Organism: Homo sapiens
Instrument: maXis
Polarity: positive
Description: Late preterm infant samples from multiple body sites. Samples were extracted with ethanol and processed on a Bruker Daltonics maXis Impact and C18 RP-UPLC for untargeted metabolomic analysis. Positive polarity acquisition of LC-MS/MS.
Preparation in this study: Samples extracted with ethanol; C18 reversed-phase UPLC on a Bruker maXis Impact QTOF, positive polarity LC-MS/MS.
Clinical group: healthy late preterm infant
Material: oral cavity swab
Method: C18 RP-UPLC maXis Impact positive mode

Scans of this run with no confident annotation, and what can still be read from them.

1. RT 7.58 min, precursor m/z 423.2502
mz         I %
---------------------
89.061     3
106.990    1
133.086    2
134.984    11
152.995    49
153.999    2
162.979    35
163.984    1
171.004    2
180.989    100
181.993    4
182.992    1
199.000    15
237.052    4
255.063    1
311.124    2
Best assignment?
Ion formula probably C20H40O7P+. This scan alone may not settle the call.
Chance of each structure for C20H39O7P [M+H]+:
  dibutyl 2-dibutoxyphosphorylbutanedioate, CCCCOC(=O)CC(C(=O)OCCCC)P(=O)(OCCCC)OCCCC (0.33)
  something else (0.67)
Assigned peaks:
  m/z 134.984 C3H4O4P+
  m/z 152.995 C3H6O5P+
  m/z 162.979 C4H4O5P+
  m/z 180.989 C4H6O6P+
  m/z 199.000 C4H8O7P+
  m/z 237.052 C8H14O6P+

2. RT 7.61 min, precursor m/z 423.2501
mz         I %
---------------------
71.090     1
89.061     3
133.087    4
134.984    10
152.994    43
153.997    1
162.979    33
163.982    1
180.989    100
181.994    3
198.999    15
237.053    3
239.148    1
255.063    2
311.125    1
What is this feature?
Ion formula probably C20H40O7P+. This scan alone may not settle the call.
Chance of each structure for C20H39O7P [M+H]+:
  dibutyl 2-dibutoxyphosphorylbutanedioate, CCCCOC(=O)CC(C(=O)OCCCC)P(=O)(OCCCC)OCCCC (0.33)
  something else (0.67)
Assigned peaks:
  m/z 134.984 C3H4O4P+
  m/z 152.994 C3H6O5P+
  m/z 162.979 C4H4O5P+
  m/z 180.989 C4H6O6P+
  m/z 198.999 C4H8O7P+

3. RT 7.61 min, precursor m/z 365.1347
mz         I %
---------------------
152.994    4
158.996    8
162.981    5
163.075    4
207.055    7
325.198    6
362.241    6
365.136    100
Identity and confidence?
Ion formula probably C20H22NaO5+. This scan alone may not settle the call.

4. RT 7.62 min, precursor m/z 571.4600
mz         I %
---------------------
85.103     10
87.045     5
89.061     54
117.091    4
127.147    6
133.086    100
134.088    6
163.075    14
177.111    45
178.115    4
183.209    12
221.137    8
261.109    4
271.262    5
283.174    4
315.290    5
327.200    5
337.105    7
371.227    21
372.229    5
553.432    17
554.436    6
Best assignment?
Fragments with one fitting formula: 127.147 C9H19+, 89.061 C4H9O2+, 87.045 C4H7O2+, 85.103 C6H13+. Commonly read as 89.061 (polyethylene glycol unit), though other structures fit. No confident formula. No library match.

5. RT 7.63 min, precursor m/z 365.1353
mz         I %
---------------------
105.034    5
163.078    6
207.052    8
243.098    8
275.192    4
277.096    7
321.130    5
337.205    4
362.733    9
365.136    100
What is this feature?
Ion formula probably C20H22NaO5+. This scan alone may not settle the call.

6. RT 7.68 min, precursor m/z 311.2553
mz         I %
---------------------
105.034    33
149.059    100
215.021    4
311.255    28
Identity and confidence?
Ion formula probably C19H35O3+. This ion alone may not settle the call.

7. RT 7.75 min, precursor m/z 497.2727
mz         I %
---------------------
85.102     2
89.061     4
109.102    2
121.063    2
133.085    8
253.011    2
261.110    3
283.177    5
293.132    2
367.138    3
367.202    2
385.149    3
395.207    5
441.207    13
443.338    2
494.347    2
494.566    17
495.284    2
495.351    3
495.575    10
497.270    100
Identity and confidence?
Ion formula probably C24H42NaO9+. This scan alone may not settle the call.
Assigned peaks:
  m/z 85.102 C6H13+
  m/z 89.061 C4H9O2+
  m/z 109.102 C8H13+
  m/z 133.085 C6H13O3+
  m/z 283.177 C12H27O7+
  m/z 293.132 C14H22NaO5+
  m/z 367.138 C16H24NaO8+
  m/z 385.149 C16H26NaO9+
  m/z 441.207 C20H34NaO9+
  m/z 497.270 C24H42NaO9+ precursor

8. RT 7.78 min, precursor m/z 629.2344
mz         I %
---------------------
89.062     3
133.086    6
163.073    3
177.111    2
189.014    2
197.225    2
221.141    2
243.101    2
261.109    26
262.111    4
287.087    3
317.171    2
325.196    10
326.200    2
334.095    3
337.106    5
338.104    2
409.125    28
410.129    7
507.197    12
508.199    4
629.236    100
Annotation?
Ion formula probably C34H38NaO10+.
Assigned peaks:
  m/z 163.073 C8H12NaO2+
  m/z 189.014 C8H6NaO4+
  m/z 197.225 C14H29+
  m/z 261.109 C13H18NaO4+
  m/z 317.171 C17H26NaO4+
  m/z 629.236 C34H38NaO10+ precursor

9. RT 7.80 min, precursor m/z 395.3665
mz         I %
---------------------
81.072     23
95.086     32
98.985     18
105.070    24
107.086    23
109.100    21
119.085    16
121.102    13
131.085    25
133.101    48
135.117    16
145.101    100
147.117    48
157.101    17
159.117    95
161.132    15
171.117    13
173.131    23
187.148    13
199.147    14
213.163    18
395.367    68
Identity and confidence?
Ion formula probably C29H47+.
Chance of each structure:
  Ikshusterol, CCC(CCC(C)C1CCC2C3C(O)C=C4CC(O)CCC4(C)C3CCC12C)C(C)C as [M+H-2H2O]+ (0.19)
  Stigmast-4-ene-3,6-diol, CCC(CCC(C)C1CCC2C3CC(O)C4=CC(O)CCC4(C)C3CCC12C)C(C)C as [M+H-2H2O]+ (0.04)
  CCC(CCC(C)C1CCC2C3C=CC4=CC=CCC4(C)C3CCC12C)C(C)C as [M+H]+ (0.04)
  something else (0.73)
Assigned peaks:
  m/z 81.072 C6H9+
  m/z 95.086 C7H11+
  m/z 105.070 C8H9+
  m/z 107.086 C8H11+
  m/z 109.100 C8H13+
  m/z 119.085 C9H11+
  m/z 121.102 C9H13+
  m/z 131.085 C10H11+
  m/z 133.101 C10H13+
  m/z 135.117 C10H15+
  m/z 145.101 C11H13+
  m/z 147.117 C11H15+
  m/z 157.101 C12H13+
  m/z 159.117 C12H15+
  m/z 161.132 C12H17+
  m/z 171.117 C13H15+
  m/z 173.131 C13H17+
  m/z 187.148 C14H19+
  m/z 199.147 C15H19+
  m/z 213.163 C16H21+
  m/z 395.367 C29H47+ precursor

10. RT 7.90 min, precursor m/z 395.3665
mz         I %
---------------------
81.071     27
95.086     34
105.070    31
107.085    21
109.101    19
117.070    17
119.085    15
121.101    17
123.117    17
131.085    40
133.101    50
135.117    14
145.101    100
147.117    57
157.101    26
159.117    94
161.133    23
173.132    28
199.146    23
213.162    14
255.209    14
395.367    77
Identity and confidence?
Ion formula probably C29H47+. Class: Steroids and steroid derivatives.
Chance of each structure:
  Ikshusterol, CCC(CCC(C)C1CCC2C3C(O)C=C4CC(O)CCC4(C)C3CCC12C)C(C)C as [M+H-2H2O]+ (0.19)
  Stigmast-4-ene-3,6-diol, CCC(CCC(C)C1CCC2C3CC(O)C4=CC(O)CCC4(C)C3CCC12C)C(C)C as [M+H-2H2O]+ (0.04)
  CCC(CCC(C)C1CCC2C3C=CC4=CC=CCC4(C)C3CCC12C)C(C)C as [M+H]+ (0.04)
  something else (0.73)
Assigned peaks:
  m/z 81.071 C6H9+
  m/z 95.086 C7H11+
  m/z 105.070 C8H9+
  m/z 107.085 C8H11+
  m/z 109.101 C8H13+
  m/z 117.070 C9H9+
  m/z 119.085 C9H11+
  m/z 121.101 C9H13+
  m/z 123.117 C9H15+
  m/z 131.085 C10H11+
  m/z 133.101 C10H13+
  m/z 135.117 C10H15+
  m/z 145.101 C11H13+
  m/z 147.117 C11H15+
  m/z 157.101 C12H13+
  m/z 159.117 C12H15+
  m/z 161.133 C12H17+
  m/z 173.132 C13H17+
  m/z 199.146 C15H19+
  m/z 213.162 C16H21+
  m/z 255.209 C19H27+
  m/z 395.367 C29H47+ precursor

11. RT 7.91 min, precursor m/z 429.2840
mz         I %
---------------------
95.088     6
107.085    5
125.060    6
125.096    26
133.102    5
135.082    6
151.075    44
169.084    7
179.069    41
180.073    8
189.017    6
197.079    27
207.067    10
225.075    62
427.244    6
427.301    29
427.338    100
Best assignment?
Ion C23H41O7+, likely [M+H]+ of C23H40O7; structure open. This scan alone may not settle the call.
Assigned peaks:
  m/z 107.085 C8H11+
  m/z 125.060 C7H9O2+
  m/z 125.096 C8H13O+
  m/z 133.102 C10H13+
  m/z 135.082 C9H11O+
  m/z 151.075 C9H11O2+
  m/z 169.084 C9H13O3+
  m/z 179.069 C10H11O3+
  m/z 197.079 C10H13O4+
  m/z 207.067 C11H11O4+
  m/z 225.075 C11H13O5+

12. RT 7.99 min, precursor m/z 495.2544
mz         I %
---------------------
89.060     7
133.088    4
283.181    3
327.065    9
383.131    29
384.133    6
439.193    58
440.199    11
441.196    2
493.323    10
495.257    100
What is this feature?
Precursor loses C4H8 to 439.193. Fragments with one fitting formula: 89.060 C4H9O2+. No confident formula. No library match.

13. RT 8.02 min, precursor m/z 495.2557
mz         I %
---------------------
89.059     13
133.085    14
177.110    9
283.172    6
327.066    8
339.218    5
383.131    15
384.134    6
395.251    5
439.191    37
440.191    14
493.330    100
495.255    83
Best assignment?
Precursor loses C4H8 to 439.191. Fragments with one fitting formula: 89.059 C4H9O2+. No confident formula. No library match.

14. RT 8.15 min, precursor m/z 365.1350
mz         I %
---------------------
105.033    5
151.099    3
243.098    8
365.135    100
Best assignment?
Ion C20H22NaO5+, likely [M+Na]+ of C20H22O5; structure open. This scan alone may not settle the call.
Chance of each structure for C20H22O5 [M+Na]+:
  Di(propylene glycol) dibenzoate, CC(COCC(C)OC(=O)c1ccccc1)OC(=O)c1ccccc1 (0.18)
  2-(2-benzoyloxypropoxy)propyl benzoate, CC(COC(=O)c1ccccc1)OCC(C)OC(=O)c1ccccc1 (0.14)
  1-(1-benzoyloxypropoxy)propyl benzoate, CCC(OC(=O)c1ccccc1)OC(CC)OC(=O)c1ccccc1 (0.06)
  3-(3-benzoyloxypropoxy)propyl benzoate, O=C(OCCCOCCCOC(=O)c1ccccc1)c1ccccc1 (0.03)
  something else (0.59)
Assigned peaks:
  m/z 243.098 C13H16NaO3+
  m/z 365.135 C20H22NaO5+ precursor

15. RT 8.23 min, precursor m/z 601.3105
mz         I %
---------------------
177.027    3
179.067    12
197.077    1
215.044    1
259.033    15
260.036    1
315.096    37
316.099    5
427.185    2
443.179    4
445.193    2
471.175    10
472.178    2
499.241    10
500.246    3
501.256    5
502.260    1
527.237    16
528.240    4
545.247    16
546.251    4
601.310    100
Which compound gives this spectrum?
Ion C28H51NaO10P+, likely [M+Na]+ of C28H51O10P; structure open.
Assigned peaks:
  m/z 177.027 C4H11NaO4P+
  m/z 179.067 C8H12NaO3+
  m/z 427.185 C19H33NaO7P+
  m/z 443.179 C19H33NaO8P+
  m/z 471.175 C20H33NaO9P+
  m/z 527.237 C24H41NaO9P+
  m/z 545.247 C24H43NaO10P+
  m/z 601.310 C28H51NaO10P+ precursor
